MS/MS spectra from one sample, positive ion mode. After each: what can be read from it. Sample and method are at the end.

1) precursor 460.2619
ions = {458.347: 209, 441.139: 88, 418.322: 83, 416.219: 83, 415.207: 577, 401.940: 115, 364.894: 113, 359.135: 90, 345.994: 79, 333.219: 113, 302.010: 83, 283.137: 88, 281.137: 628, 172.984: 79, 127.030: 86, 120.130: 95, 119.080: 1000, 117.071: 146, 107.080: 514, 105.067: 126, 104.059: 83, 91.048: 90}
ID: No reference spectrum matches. Ranked ion formulas (unconfirmed): C25H38N3O3S+ (score 0.09, explains 62%). Mass differences fit C2H7N to 415.207. Eluted at 12.7 min.

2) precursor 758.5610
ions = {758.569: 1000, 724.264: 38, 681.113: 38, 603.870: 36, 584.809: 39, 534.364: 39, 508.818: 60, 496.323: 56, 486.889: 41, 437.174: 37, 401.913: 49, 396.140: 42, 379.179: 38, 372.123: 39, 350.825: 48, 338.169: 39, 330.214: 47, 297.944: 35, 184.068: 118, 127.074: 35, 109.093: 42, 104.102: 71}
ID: Tentative composition C42H81NO8P+. This scan alone may not settle the call. Eluted at 13.0 min.

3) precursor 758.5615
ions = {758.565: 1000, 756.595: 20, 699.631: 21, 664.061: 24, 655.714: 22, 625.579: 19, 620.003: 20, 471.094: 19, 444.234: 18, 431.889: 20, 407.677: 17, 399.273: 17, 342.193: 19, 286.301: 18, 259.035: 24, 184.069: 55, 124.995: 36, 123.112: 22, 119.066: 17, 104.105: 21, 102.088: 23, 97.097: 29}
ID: Tentative composition C42H81NO8P+. This scan alone may not settle the call. Eluted at 13.4 min.

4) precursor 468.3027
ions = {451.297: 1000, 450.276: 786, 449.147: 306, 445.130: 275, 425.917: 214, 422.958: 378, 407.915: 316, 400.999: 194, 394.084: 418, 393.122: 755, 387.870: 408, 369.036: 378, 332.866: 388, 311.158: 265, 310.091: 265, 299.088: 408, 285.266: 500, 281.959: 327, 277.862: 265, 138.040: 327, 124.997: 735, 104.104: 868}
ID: Tentative composition C22H47NO7P+. This scan alone may not settle the call. Much of the strong signal is not assigned to this ion. Eluted at 13.5 min.

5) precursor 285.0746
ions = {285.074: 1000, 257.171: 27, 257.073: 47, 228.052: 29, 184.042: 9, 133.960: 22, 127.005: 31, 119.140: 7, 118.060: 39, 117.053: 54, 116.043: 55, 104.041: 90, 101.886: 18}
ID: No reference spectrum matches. No confident formula. Low-mass fragments fit 117.053 C5H9O3+. Eluted at 13.6 min.

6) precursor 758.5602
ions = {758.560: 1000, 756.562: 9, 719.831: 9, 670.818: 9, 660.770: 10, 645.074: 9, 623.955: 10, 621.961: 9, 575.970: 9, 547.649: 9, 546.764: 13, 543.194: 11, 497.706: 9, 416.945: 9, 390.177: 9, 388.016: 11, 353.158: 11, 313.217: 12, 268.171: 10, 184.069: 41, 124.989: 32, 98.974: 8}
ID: Tentative composition C42H81NO8P+. This scan alone may not settle the call. Eluted at 14.0 min.

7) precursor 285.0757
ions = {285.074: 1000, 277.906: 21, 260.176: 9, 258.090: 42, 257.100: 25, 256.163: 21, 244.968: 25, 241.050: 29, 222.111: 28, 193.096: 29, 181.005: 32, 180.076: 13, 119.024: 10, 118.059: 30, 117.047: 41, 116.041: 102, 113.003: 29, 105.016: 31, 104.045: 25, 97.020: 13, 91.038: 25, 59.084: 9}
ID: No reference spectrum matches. No confident formula. Low-mass fragments fit 91.038 C3H7O3+, 59.084 C4H11+. Eluted at 14.3 min.

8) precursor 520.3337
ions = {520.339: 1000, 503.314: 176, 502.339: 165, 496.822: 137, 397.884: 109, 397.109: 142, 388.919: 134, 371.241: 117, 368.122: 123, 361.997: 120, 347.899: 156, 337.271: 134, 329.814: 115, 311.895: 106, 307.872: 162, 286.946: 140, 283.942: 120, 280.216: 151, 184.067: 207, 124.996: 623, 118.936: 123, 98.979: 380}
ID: Tentative composition C26H51NO7P+. This scan alone may not settle the call. Much of the strong signal is not assigned to this ion. Eluted at 14.4 min.

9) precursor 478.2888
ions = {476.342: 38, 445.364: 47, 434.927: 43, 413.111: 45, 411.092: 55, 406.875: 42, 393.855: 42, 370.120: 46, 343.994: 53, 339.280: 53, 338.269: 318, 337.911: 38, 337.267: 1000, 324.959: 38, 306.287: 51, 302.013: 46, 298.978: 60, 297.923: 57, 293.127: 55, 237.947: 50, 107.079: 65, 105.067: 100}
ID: Tentative composition C23H45NO7P+. Class: Glycerophospholipids. (p = 0.81). Eluted at 14.4 min.

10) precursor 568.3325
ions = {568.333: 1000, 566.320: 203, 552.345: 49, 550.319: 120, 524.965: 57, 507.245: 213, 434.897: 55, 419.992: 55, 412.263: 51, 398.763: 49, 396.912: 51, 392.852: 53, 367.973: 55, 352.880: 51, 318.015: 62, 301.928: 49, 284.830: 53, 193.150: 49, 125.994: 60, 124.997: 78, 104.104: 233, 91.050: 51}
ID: Tentative composition C30H51NO7P+. This scan alone may not settle the call. Eluted at 14.7 min.

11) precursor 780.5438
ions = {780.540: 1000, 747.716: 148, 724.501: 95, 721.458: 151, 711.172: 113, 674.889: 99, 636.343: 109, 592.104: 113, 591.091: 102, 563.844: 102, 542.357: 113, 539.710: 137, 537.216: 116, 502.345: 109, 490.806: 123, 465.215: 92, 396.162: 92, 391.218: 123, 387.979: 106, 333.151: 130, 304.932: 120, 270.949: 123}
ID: Tentative composition C42H80NNaO8P+. This ion alone may not settle the call. Eluted at 14.7 min.

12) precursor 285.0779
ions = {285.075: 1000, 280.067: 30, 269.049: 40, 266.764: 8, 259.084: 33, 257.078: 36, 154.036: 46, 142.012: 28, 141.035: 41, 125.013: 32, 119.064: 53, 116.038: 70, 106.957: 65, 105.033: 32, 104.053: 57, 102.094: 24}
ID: Tentative composition C16H14ClN2O+. Eluted at 14.8 min.

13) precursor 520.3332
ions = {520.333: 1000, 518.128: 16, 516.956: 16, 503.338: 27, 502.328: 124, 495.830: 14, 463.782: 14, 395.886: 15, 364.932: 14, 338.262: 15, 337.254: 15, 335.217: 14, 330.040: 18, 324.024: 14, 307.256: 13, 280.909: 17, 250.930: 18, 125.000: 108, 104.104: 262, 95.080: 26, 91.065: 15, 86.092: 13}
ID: Composition C26H51NO7P+; not identified further. This scan alone may not settle the call. Eluted at 14.8 min.

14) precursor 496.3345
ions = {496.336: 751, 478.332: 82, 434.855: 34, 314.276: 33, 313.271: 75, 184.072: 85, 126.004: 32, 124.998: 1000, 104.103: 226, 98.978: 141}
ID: Tentative composition C24H51NO7P+. This scan alone may not settle the call. Much of the strong signal is not assigned to this ion. Eluted at 14.9 min.

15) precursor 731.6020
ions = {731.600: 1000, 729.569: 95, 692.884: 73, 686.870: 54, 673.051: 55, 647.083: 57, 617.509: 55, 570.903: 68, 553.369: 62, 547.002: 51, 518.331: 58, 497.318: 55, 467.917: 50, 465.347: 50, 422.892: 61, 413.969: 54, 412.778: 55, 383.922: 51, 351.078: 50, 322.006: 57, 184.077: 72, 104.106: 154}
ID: Tentative composition C41H84N2O6P+. Eluted at 15.0 min.

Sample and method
Organism or sample type: Homo sapiens
Instrument: micrOTOF-Q II
Material: blood
Method: reverse phase C18, ESI positive, micrOTOF-Q II
Clinical group: COVID-19 (SARS-CoV-2), hospitalized
Extract: acetonitrile-methanol (1:1)
Project: Randomized clinical trial for the treatment of moderate to severe cases of the disease caused by the new coronavirus-2019 with chloroquine and placebo versus chloroquine and colchicine
